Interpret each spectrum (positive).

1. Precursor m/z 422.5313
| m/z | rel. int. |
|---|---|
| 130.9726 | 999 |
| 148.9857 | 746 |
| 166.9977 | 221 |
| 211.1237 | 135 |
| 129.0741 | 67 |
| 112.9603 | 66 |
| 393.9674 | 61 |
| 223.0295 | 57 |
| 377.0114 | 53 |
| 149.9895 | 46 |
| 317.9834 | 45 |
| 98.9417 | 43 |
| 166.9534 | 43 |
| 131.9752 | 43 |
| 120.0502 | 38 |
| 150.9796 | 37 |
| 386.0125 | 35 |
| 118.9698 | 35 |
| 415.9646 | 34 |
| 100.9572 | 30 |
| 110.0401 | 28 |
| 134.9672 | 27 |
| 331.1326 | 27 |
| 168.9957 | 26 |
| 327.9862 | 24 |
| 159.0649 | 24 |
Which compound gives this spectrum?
Reads as inorganic or metal-containing ion. RT 4.0 min.

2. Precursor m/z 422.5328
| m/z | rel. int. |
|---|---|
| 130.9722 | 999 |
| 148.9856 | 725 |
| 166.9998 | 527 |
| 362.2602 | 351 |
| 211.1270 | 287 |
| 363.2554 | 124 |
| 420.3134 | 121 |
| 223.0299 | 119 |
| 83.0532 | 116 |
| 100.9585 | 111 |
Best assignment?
Reads as inorganic or metal-containing ion. This scan alone may not settle the call. RT 5.4 min.

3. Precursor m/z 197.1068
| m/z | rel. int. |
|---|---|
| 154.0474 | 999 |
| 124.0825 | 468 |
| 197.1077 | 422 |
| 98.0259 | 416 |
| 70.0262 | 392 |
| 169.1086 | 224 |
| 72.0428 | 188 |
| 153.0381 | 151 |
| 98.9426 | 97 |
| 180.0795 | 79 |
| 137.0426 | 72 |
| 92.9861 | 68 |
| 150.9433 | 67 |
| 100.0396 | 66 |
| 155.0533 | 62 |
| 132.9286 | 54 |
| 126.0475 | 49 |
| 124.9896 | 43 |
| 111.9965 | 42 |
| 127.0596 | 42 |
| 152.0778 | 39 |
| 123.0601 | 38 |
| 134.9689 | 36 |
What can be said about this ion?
Unassigned. RT 3.9 min.

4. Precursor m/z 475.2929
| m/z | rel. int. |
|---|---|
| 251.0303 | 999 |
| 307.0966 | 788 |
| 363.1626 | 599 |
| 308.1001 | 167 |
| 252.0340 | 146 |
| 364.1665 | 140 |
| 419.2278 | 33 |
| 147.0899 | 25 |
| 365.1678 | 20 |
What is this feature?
Best ion formula, uncertain: C26H35N8O+. Another ion of the same compound would help confirm this. Some main peaks are unassigned, so the spectrum may be mixed. RT 5.7 min.

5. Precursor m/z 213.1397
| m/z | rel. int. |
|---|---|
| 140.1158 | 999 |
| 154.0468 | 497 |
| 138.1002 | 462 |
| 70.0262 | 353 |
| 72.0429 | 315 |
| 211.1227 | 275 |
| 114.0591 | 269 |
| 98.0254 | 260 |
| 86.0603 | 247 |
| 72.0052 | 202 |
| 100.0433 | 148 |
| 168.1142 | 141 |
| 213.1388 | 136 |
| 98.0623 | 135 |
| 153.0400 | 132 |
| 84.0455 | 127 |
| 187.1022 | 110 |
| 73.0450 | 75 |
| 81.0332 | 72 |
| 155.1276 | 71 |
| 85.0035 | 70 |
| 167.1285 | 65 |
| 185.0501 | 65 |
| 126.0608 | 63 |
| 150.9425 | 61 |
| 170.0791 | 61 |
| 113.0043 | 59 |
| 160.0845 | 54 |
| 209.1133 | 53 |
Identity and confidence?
Not annotated. RT 3.0 min.

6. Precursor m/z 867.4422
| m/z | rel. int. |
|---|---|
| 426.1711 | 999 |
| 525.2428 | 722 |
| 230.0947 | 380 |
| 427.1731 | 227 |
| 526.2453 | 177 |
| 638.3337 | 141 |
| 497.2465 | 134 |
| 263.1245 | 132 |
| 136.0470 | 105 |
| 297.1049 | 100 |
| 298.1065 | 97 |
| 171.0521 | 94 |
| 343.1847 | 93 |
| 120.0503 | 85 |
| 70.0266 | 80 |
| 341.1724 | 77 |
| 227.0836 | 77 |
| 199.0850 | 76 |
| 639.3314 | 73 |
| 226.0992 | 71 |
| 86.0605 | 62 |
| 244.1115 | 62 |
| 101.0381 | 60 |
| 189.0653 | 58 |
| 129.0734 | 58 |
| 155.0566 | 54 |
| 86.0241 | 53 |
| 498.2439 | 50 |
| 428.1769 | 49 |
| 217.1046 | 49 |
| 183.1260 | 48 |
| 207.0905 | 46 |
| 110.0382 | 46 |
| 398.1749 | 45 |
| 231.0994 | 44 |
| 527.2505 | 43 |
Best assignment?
Small ions: 101.0381 C8H5+, 86.0605 C4H8NO+, 86.0241 C3H4NO2+. RT 3.3 min.

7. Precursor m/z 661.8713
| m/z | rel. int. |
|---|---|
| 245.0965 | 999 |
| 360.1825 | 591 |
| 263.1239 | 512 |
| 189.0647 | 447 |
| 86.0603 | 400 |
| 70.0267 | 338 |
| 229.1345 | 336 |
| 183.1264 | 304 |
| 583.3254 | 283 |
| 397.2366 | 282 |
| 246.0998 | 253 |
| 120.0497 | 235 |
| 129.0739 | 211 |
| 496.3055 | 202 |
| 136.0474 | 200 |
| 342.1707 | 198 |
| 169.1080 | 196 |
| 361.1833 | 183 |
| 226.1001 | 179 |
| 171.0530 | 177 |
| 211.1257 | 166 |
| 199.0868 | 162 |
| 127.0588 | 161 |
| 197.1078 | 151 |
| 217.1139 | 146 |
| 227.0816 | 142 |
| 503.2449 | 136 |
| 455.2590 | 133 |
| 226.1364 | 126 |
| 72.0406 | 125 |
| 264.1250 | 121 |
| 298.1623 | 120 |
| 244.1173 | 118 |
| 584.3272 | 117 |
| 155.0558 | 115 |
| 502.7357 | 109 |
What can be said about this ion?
Small ions: 169.1080 C7H13N4O+, 86.0603 C4H8NO+. RT 3.5 min.

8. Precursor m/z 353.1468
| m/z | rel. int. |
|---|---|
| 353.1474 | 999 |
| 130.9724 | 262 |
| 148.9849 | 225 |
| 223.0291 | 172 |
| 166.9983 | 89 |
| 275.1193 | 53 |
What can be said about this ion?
Best ion formula, uncertain: C18H22N2NaO4+. This scan alone may not settle the call. RT 4.3 min.

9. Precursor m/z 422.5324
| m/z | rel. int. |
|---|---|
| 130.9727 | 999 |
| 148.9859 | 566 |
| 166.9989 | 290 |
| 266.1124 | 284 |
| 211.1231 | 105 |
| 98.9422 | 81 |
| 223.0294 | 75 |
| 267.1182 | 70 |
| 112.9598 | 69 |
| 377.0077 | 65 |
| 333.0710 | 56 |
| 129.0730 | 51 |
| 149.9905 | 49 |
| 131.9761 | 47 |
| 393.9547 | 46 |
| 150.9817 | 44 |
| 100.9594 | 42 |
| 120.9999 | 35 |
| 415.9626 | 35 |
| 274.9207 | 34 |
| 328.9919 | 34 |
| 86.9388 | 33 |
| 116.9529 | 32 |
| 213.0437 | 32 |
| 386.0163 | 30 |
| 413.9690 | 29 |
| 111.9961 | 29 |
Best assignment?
Reads as inorganic or metal-containing ion. This scan alone may not settle the call. RT 4.7 min.

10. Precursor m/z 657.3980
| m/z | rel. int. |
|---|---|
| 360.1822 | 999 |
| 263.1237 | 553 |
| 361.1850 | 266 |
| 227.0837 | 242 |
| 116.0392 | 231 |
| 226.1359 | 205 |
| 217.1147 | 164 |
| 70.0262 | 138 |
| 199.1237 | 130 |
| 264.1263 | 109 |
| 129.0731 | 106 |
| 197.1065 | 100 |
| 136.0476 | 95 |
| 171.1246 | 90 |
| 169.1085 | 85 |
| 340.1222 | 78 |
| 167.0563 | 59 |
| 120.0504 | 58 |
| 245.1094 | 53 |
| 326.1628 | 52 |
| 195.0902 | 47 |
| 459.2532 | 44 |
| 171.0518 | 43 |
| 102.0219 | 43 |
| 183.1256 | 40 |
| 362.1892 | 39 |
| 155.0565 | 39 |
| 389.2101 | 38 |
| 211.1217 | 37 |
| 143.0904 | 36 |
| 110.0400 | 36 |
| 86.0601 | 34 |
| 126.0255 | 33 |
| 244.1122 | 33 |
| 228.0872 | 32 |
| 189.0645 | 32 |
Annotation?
Small ions: 169.1085 C7H13N4O+, 167.0563 C6H7N4O2+. RT 3.3 min.

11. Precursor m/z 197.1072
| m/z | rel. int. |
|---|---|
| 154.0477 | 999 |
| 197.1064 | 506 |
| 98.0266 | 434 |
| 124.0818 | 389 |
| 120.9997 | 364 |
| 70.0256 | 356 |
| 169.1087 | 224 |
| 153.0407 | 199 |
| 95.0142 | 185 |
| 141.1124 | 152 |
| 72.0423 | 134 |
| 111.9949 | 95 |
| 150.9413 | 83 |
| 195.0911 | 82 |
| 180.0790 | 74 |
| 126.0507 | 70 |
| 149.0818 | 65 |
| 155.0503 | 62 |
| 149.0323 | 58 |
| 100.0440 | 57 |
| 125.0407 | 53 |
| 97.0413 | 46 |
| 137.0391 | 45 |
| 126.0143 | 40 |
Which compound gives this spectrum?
Unassigned. RT 4.6 min.

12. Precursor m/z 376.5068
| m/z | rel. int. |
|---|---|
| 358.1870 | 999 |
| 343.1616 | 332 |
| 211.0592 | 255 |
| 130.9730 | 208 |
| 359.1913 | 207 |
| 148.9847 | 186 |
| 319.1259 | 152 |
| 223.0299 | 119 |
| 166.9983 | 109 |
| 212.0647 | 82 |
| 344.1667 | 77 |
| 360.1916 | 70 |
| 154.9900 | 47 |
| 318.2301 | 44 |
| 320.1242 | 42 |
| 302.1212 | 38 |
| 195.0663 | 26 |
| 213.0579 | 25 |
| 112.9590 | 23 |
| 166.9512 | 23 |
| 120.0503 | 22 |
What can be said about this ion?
Reads as inorganic or metal-containing ion. This scan alone may not settle the call. RT 4.6 min.

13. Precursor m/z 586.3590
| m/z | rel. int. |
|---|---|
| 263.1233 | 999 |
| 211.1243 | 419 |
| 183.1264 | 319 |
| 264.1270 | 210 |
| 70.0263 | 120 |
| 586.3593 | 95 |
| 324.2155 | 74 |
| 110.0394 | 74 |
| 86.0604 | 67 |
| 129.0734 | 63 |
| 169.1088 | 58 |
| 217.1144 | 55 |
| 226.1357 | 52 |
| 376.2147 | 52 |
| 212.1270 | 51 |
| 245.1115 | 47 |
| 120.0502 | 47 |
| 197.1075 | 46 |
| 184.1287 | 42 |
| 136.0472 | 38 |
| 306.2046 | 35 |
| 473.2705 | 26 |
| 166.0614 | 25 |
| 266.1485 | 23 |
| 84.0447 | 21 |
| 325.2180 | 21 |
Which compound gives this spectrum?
Small ions: 169.1088 C7H13N4O+, 86.0604 C4H8NO+. RT 3.5 min.

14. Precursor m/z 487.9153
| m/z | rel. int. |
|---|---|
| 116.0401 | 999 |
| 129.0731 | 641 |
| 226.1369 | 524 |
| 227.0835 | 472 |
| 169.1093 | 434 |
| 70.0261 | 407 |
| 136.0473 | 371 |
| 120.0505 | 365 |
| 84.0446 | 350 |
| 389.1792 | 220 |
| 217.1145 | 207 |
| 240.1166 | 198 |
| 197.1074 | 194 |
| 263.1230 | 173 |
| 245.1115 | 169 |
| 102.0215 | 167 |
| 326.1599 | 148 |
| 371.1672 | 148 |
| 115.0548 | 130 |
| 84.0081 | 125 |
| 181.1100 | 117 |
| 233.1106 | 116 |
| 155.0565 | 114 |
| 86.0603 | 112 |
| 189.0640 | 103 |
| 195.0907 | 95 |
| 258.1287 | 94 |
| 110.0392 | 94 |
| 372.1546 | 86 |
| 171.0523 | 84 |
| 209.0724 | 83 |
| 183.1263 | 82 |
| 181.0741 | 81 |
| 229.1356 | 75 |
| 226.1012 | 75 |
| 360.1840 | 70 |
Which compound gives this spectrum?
Small ions: 86.0603 C4H8NO+, 84.0446 C4H6NO+, 84.0081 C3H2NO2+. RT 3.0 min.

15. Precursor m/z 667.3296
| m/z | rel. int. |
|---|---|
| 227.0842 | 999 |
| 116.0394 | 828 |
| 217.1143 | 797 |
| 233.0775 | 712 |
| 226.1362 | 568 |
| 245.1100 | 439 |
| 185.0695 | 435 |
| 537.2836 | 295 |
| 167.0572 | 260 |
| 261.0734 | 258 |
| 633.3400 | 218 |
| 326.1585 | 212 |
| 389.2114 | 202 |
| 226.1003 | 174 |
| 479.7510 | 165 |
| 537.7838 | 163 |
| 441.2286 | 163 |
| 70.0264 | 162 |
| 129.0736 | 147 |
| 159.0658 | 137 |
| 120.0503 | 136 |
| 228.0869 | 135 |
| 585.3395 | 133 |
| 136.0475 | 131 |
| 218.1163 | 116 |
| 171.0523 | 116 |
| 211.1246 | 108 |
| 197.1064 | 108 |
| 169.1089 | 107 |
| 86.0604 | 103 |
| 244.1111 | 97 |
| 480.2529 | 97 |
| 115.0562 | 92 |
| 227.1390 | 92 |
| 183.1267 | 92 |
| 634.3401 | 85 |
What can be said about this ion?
Losses from the precursor: H2S to 633.3400. Small ions: 86.0604 C4H8NO+. RT 3.1 min.

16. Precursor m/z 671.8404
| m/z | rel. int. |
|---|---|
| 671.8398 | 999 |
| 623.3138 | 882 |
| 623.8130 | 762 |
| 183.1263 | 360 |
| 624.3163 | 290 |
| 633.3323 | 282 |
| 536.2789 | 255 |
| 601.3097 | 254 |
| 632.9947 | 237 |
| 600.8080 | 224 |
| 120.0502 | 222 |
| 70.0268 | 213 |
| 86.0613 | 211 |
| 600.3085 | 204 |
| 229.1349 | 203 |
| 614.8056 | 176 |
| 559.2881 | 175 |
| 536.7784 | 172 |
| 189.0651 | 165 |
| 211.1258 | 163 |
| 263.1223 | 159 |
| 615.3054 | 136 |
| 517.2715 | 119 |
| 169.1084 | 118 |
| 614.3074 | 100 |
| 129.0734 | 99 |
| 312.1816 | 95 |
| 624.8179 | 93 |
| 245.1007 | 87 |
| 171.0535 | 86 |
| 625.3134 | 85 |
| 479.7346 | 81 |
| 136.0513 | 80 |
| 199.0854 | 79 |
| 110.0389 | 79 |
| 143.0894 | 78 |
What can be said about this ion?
Small ions: 169.1084 C7H13N4O+. RT 3.7 min.

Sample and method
Organism: Staphylococcus sp.
Acquired on: impact HD
Sample: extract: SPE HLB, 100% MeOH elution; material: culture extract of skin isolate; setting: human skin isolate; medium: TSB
Title: Human Skin Microbiome Isolates
Tags: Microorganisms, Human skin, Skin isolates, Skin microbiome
